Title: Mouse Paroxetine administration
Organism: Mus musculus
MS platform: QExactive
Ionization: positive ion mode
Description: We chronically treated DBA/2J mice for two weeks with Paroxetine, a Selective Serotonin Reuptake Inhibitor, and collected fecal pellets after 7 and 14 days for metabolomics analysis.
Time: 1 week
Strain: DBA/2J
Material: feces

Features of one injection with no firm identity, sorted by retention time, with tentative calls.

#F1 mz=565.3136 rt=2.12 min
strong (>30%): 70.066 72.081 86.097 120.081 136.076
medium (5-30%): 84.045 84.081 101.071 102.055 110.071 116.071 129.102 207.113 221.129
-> Fragments with one fitting formula: 116.071 C5H10NO2+, 102.055 C4H8NO2+, 101.071 C4H9N2O+, 86.097 C5H12N+, 84.081 C5H10N+, 84.045 C4H6NO+, 72.081 C4H10N+, 70.066 C4H8N+. Formula: undetermined. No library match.

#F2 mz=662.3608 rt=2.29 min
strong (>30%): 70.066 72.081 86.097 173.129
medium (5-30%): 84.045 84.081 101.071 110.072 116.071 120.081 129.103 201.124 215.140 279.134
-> Fragments with one fitting formula: 116.071 C5H10NO2+, 101.071 C4H9N2O+, 86.097 C5H12N+, 84.081 C5H10N+, 84.045 C4H6NO+, 72.081 C4H10N+, 70.066 C4H8N+. Formula: undetermined. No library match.

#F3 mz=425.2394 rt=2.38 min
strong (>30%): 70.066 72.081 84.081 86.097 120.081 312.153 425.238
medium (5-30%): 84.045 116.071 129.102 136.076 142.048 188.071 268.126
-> Best ion formula, uncertain: C18H34N4NaO6+. Estimated probability 0.53.
Peak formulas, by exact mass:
425.238 C18H34N4NaO6+ precursor
312.153 C12H23N3NaO5+
268.126 C10H19N3NaO4+
188.071 C11H10NO2+
142.048 C4H9NNaO3+
136.076 C8H10NO+
116.071 C5H10NO2+
86.097 C5H12N+
84.081 C5H10N+
84.045 C4H6NO+
72.081 C4H10N+
70.066 C4H8N+

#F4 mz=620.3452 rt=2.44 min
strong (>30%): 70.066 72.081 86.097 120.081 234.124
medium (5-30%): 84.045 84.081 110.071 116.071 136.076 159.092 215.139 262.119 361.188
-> Fragments with one fitting formula: 159.092 C10H11N2+, 116.071 C5H10NO2+, 86.097 C5H12N+, 84.081 C5H10N+, 84.045 C4H6NO+, 72.081 C4H10N+, 70.066 C4H8N+. Formula: undetermined. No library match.

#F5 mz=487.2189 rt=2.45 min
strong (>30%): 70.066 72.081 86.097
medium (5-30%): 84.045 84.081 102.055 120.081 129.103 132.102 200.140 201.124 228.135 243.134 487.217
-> Fragments with one fitting formula: 102.055 C4H8NO2+, 86.097 C5H12N+, 84.081 C5H10N+, 84.045 C4H6NO+, 72.081 C4H10N+, 70.066 C4H8N+. Formula: undetermined. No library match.

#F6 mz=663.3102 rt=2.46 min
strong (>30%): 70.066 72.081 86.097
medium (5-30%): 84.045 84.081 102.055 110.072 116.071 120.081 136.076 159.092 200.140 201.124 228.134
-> Fragments with one fitting formula: 116.071 C5H10NO2+, 102.055 C4H8NO2+, 86.097 C5H12N+, 84.081 C5H10N+, 84.045 C4H6NO+, 72.081 C4H10N+, 70.066 C4H8N+. Formula: undetermined. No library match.

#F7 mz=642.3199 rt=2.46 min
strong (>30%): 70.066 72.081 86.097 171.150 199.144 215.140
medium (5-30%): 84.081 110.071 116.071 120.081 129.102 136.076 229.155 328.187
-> Fragments with one fitting formula: 116.071 C5H10NO2+, 86.097 C5H12N+, 84.081 C5H10N+, 72.081 C4H10N+, 70.066 C4H8N+. Formula: undetermined. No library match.

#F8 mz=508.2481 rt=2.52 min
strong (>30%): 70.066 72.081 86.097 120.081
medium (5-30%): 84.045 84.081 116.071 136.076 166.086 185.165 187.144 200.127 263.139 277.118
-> Fragments with one fitting formula: 116.071 C5H10NO2+, 86.097 C5H12N+, 84.081 C5H10N+, 84.045 C4H6NO+, 72.081 C4H10N+, 70.066 C4H8N+. Formula: undetermined. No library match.

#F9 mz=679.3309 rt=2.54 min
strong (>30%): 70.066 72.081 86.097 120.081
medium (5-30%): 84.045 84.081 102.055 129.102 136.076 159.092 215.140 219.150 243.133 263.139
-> C31H47N6O11+; most likely C31H46N6O11 as [M+H]+. No structure assigned. A better scan would help confirm this. Estimated probability 0.85.
Peak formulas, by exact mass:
263.139 C14H19N2O3+
243.133 C11H19N2O4+
219.150 C13H19N2O+
215.140 C10H19N2O3+
159.092 C10H11N2+
136.076 C8H10NO+
102.055 C4H8NO2+
86.097 C5H12N+
84.081 C5H10N+
84.045 C4H6NO+
72.081 C4H10N+
70.066 C4H8N+

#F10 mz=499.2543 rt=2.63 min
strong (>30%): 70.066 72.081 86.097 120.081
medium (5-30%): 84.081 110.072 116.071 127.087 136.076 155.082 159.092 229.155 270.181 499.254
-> Best ion formula, uncertain: C26H35N4O6+. This ion alone may not settle the call. Estimated probability 0.56.
Peak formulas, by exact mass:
499.254 C26H35N4O6+ precursor
270.181 C13H24N3O3+
229.155 C11H21N2O3+
159.092 C10H11N2+
155.082 C7H11N2O2+
136.076 C8H10NO+
127.087 C6H11N2O+
116.071 C5H10NO2+
110.072 C5H8N3+
86.097 C5H12N+
84.081 C5H10N+
72.081 C4H10N+
70.066 C4H8N+

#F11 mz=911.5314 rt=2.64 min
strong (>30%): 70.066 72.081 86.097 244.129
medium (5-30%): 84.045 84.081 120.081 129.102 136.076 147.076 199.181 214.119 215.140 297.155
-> Fragments with one fitting formula: 147.076 C5H11N2O3+, 86.097 C5H12N+, 84.081 C5H10N+, 84.045 C4H6NO+, 72.081 C4H10N+, 70.066 C4H8N+. Formula: undetermined. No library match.

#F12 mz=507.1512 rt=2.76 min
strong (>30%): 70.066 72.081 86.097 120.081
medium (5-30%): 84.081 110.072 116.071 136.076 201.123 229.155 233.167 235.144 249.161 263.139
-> Ion formula C24H20N8NaO4+; adduct and structure open. Class: Pteridines and derivatives. This ion alone may not settle the call. Estimated probability 0.97.
Peak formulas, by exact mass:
136.076 C8H10NO+
116.071 C5H10NO2+
110.072 C5H8N3+
84.081 C5H10N+
72.081 C4H10N+
70.066 C4H8N+

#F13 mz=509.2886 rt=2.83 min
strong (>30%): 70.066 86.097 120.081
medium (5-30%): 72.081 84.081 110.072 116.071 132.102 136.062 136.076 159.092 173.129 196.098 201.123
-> Fragments with one fitting formula: 116.071 C5H10NO2+, 86.097 C5H12N+, 84.081 C5H10N+, 72.081 C4H10N+, 70.066 C4H8N+. Formula: undetermined. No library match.

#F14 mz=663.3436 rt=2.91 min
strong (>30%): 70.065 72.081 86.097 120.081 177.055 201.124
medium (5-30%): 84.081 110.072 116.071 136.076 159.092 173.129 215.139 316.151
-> Fragments with one fitting formula: 116.071 C5H10NO2+, 86.097 C5H12N+, 84.081 C5H10N+, 72.081 C4H10N+, 70.065 C4H8N+. Formula: undetermined. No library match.

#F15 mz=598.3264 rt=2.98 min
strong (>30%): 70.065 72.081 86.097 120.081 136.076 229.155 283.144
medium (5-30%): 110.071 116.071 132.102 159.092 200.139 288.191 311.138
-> Best ion formula, uncertain: C31H44N5O7+. Estimated probability 0.70.
Peak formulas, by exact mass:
311.138 C18H19N2O3+
288.191 C13H26N3O4+
283.144 C17H19N2O2+
229.155 C11H21N2O3+
200.139 C9H18N3O2+
159.092 C10H11N2+
136.076 C8H10NO+
132.102 C6H14NO2+
116.071 C5H10NO2+
110.071 C5H8N3+
86.097 C5H12N+
72.081 C4H10N+
70.065 C4H8N+

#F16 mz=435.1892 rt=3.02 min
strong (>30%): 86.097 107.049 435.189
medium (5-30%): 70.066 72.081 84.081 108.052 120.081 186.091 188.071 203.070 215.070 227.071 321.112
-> Fragments with one fitting formula: 86.097 C5H12N+, 84.081 C5H10N+, 72.081 C4H10N+, 70.066 C4H8N+. Formula: undetermined. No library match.

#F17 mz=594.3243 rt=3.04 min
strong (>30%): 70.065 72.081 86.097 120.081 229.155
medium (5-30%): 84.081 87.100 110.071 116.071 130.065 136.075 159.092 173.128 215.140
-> Fragments with one fitting formula: 159.092 C10H11N2+, 130.065 C9H8N+, 116.071 C5H10NO2+, 86.097 C5H12N+, 84.081 C5H10N+, 72.081 C4H10N+, 70.065 C4H8N+. Formula: undetermined. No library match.

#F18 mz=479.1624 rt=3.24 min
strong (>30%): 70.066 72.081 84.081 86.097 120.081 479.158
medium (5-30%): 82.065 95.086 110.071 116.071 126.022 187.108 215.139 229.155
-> Fragments with one fitting formula: 116.071 C5H10NO2+, 95.086 C7H11+, 86.097 C5H12N+, 84.081 C5H10N+, 82.065 C5H8N+, 72.081 C4H10N+, 70.066 C4H8N+. Tentative formulas, best first: C17H27N4O12+ 0.09. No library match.

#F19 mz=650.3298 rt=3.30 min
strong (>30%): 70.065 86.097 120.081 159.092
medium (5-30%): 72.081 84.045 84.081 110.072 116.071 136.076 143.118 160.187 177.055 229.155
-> Fragments with one fitting formula: 159.092 C10H11N2+, 116.071 C5H10NO2+, 86.097 C5H12N+, 84.081 C5H10N+, 84.045 C4H6NO+, 72.081 C4H10N+, 70.065 C4H8N+. Formula: undetermined. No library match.

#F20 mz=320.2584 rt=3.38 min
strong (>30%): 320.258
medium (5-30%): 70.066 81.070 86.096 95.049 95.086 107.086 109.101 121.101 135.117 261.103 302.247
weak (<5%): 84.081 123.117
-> Ion formula C20H34NO2+; adduct and structure open. Estimated probability 1.00.
Peak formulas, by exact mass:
320.258 C20H34NO2+ precursor
302.247 C20H32NO+ (loss of H2O)
135.117 C10H15+
123.117 C9H15+
121.101 C9H13+
109.101 C8H13+
107.086 C8H11+
95.086 C7H11+
95.049 C6H7O+
81.070 C6H9+

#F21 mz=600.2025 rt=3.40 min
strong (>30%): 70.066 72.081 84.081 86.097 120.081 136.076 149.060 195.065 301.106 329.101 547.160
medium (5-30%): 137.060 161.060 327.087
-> Fragments with one fitting formula: 86.097 C5H12N+, 84.081 C5H10N+, 72.081 C4H10N+, 70.066 C4H8N+. Tentative formulas, best first: C37H30NO7+ 0.26. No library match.

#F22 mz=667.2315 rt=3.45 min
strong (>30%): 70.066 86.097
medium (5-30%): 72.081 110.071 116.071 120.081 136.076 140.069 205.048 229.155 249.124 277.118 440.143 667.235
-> Fragments with one fitting formula: 136.076 C8H10NO+, 116.071 C5H10NO2+, 86.097 C5H12N+, 72.081 C4H10N+, 70.066 C4H8N+. Tentative formulas, best first: C25H39N4O17+ 0.09. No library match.

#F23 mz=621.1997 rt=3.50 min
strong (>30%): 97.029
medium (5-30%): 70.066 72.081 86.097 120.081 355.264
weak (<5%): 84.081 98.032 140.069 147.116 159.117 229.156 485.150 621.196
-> Fragments with one fitting formula: 86.097 C5H12N+, 72.081 C4H10N+, 70.066 C4H8N+. Formula: undetermined. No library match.

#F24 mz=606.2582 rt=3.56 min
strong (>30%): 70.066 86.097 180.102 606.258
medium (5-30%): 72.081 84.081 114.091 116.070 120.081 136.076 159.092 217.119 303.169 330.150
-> Fragments with one fitting formula: 116.070 C5H10NO2+, 86.097 C5H12N+, 84.081 C5H10N+, 72.081 C4H10N+, 70.066 C4H8N+. Formula: undetermined. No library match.

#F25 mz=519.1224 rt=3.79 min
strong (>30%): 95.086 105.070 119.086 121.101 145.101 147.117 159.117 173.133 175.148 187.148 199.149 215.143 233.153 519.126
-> Fragments with one fitting formula: 173.133 C13H17+, 159.117 C12H15+, 147.117 C11H15+, 145.101 C11H13+, 121.101 C9H13+, 119.086 C9H11+, 105.070 C8H9+, 95.086 C7H11+. Formula: undetermined. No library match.

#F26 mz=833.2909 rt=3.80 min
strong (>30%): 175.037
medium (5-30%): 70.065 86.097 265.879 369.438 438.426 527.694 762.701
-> Fragments with one fitting formula: 86.097 C5H12N+, 70.065 C4H8N+. Formula: undetermined. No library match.

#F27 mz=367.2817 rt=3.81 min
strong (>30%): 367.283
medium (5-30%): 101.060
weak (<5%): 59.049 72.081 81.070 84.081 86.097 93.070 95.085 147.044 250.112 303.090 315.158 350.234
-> Fragments with one fitting formula: 95.085 C7H11+, 93.070 C7H9+, 86.097 C5H12N+, 84.081 C5H10N+, 81.070 C6H9+, 72.081 C4H10N+, 59.049 C3H7O+. Formula: undetermined. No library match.

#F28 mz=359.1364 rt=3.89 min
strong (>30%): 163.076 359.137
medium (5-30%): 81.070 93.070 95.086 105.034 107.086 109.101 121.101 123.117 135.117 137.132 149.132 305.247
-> Likely COc1cc(C=CC(=O)NCCc2c[nH]c3ccccc23)ccc1O (C20H20N2O3, [M+Na]+). This ion alone may not settle the call. Estimated probability 0.71.
Peak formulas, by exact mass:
359.137 C20H20N2NaO3+ precursor
163.076 C10H11O2+
135.117 C10H15+
123.117 C9H15+
121.101 C9H13+
109.101 C8H13+
107.086 C8H11+
105.034 C7H5O+
95.086 C7H11+
93.070 C7H9+
81.070 C6H9+

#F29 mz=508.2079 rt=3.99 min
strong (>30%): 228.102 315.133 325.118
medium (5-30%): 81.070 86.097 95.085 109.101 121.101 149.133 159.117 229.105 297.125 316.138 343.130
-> Best ion formula, uncertain: C27H30N3O7+. Estimated probability 0.53.
Peak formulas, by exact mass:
343.130 C18H19N2O5+
325.118 C18H17N2O4+
315.133 C17H19N2O4+
297.125 C17H17N2O3+
228.102 C14H14NO2+
159.117 C12H15+
149.133 C11H17+
121.101 C9H13+
109.101 C8H13+
95.085 C7H11+
86.097 C5H12N+
81.070 C6H9+
